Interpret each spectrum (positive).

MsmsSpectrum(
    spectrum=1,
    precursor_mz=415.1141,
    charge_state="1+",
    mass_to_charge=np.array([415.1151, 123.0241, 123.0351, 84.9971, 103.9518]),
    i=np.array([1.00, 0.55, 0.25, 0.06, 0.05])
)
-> C26H17F2O3+; most likely C26H16F2O3 as [M+H]+. No structure assigned. Class: Benzene and substituted derivatives. This scan alone may not settle the call. RT 1119 s.
Peak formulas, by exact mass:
- 123.0241 C7H4FO+
- 415.1151 C26H17F2O3+ (precursor)
Chance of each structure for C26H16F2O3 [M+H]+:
- O=C(c1ccc(F)cc1)c1ccc(Oc2ccc(C(=O)c3ccc(F)cc3)cc2)cc1 (33%)
- O=C(c1ccc(Oc2ccc(C(=O)c3ccccc3F)cc2)cc1)c1ccccc1F (5%)
- O=C(c1ccc(Oc2ccc(C(=O)c3cccc(F)c3)cc2)cc1)c1cccc(F)c1 (5%)
- other (57%)

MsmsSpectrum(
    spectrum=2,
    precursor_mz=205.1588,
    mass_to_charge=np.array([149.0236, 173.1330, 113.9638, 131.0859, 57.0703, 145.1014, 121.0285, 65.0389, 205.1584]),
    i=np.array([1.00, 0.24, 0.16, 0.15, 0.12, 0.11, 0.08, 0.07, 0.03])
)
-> The ion is C14H21O+. This scan alone may not settle the call. Some main peaks are unassigned, so the spectrum may be mixed. RT 1120 s.

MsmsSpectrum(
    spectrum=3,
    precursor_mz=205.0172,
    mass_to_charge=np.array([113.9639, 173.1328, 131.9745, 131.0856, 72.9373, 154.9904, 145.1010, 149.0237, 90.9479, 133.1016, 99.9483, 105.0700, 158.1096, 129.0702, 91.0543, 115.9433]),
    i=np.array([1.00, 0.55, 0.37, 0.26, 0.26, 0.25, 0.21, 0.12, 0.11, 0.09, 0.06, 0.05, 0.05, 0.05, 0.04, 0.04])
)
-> Likely inorganic or metal-containing ion. This scan alone may not settle the call. RT 1123 s.

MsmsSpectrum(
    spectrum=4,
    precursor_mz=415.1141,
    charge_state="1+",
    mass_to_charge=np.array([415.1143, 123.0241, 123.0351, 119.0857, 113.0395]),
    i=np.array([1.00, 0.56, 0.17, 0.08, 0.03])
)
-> C26H17F2O3+; most likely C26H16F2O3 as [M+H]+. No structure assigned. Class: Benzene and substituted derivatives. RT 1136 s.
Chance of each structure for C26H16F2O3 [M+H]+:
- O=C(c1ccc(F)cc1)c1ccc(Oc2ccc(C(=O)c3ccc(F)cc3)cc2)cc1 (49%)
- O=C(c1ccc(Oc2ccc(C(=O)c3cccc(F)c3)cc2)cc1)c1cccc(F)c1 (5%)
- other (46%)

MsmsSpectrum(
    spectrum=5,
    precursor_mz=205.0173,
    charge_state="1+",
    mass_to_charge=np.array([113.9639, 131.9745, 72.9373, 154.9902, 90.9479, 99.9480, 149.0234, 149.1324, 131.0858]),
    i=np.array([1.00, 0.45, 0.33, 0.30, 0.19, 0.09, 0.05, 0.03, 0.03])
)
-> Likely inorganic or metal-containing ion. RT 1140 s.

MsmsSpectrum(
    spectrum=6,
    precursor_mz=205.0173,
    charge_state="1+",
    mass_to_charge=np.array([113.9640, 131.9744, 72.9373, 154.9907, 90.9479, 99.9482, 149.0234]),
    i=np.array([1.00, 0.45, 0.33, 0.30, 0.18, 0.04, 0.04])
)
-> Likely inorganic or metal-containing ion. RT 1148 s.

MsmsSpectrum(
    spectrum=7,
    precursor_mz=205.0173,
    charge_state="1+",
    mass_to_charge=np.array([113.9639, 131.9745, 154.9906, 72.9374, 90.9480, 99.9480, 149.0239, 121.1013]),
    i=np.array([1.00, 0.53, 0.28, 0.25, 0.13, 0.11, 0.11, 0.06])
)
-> Likely inorganic or metal-containing ion. RT 1165 s.

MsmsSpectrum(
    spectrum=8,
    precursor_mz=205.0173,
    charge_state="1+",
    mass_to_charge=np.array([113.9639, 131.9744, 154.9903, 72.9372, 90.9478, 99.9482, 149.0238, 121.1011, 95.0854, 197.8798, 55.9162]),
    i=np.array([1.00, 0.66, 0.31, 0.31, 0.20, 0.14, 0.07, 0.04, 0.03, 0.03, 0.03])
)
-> Likely inorganic or metal-containing ion. RT 1173 s.

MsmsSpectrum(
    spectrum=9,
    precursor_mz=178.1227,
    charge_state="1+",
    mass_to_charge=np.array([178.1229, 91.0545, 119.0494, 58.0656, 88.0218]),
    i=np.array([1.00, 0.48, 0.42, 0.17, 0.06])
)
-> [M]+ of C11H16NO; best candidate, uncertain: trimethyl(phenacyl)azanium, C[N+](C)(C)CC(=O)c1ccccc1. RT 1178 s.
Peak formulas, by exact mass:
- 58.0656 C3H8N+
- 91.0545 C7H7+
- 119.0494 C8H7O+
- 178.1229 C11H16NO+ (precursor)
Chance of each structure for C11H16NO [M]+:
- trimethyl(phenacyl)azanium, C[N+](C)(C)CC(=O)c1ccccc1 (52%)
- other (48%)

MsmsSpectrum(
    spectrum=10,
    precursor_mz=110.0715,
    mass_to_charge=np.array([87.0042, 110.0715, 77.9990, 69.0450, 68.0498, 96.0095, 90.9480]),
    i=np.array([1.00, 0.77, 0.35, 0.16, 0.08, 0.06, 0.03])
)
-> C5H8N3+; most likely C5H7N3 as [M+H]+. No structure assigned. Some main peaks are unassigned, so the spectrum may be mixed. RT 1182 s.

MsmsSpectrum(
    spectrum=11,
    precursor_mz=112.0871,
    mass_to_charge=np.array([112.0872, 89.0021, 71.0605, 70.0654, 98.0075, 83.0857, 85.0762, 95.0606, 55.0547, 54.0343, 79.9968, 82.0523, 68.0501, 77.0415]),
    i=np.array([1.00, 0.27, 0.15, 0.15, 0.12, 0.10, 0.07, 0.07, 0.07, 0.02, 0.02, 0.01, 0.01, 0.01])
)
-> The ion is C5H10N3+. Class: Azoles. RT 1182 s.
Peak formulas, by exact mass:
- 54.0343 C3H4N+
- 55.0547 C4H7+
- 68.0501 C4H6N+
- 70.0654 C4H8N+
- 71.0605 C3H7N2+
- 85.0762 C4H9N2+
- 95.0606 C5H7N2+
- 112.0872 C5H10N3+ (precursor)

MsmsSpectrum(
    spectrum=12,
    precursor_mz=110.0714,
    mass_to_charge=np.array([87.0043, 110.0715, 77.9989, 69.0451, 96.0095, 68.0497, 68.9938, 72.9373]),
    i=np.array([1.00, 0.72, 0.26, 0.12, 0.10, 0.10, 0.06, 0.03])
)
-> C5H8N3+; most likely C5H7N3 as [M+H]+. No structure assigned. Some main peaks are unassigned, so the spectrum may be mixed. RT 1195 s.

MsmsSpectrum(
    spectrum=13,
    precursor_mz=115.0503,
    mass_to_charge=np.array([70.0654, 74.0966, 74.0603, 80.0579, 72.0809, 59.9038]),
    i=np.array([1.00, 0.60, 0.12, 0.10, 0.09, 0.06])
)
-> The ion is C4H7N2O2+. RT 1202 s.

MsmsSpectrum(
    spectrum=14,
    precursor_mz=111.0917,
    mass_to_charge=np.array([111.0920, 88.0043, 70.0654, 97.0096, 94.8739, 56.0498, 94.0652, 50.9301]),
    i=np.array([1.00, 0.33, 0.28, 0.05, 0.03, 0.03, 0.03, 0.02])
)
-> The ion is C6H11N2+. RT 1202 s.

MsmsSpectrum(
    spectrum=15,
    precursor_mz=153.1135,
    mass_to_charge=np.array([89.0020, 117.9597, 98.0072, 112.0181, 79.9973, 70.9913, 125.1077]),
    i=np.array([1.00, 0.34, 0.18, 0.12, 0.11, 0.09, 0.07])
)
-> The ion is C7H13N4+. This scan alone may not settle the call. Some main peaks are unassigned, so the spectrum may be mixed. RT 1203 s.

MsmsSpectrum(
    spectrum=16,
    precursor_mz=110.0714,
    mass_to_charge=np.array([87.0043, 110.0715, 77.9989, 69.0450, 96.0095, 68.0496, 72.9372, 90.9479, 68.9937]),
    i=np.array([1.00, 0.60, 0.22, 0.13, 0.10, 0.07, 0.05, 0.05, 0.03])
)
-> C5H8N3+; most likely C5H7N3 as [M+H]+. No structure assigned. Some main peaks are unassigned, so the spectrum may be mixed. RT 1207 s.

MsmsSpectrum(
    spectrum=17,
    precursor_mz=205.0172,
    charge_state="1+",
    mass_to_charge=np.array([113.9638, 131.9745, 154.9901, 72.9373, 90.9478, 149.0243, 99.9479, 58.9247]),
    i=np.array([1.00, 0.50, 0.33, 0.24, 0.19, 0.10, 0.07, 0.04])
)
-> Likely inorganic or metal-containing ion. RT 1208 s.

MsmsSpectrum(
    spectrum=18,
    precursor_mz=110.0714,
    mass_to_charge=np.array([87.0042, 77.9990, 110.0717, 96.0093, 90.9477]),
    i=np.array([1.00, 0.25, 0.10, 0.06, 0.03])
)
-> The ion is C5H8N3+. This scan alone may not settle the call. Some main peaks are unassigned, so the spectrum may be mixed. RT 1215 s.

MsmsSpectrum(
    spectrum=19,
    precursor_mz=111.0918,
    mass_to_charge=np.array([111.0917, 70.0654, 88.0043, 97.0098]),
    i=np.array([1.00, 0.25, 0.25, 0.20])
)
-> The ion is C6H11N2+. RT 1221 s.

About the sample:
Species: Camellia sinensis
Acquired on: Thermo Q-Exactive Focus
Sample: material: dark tea leaves
Project: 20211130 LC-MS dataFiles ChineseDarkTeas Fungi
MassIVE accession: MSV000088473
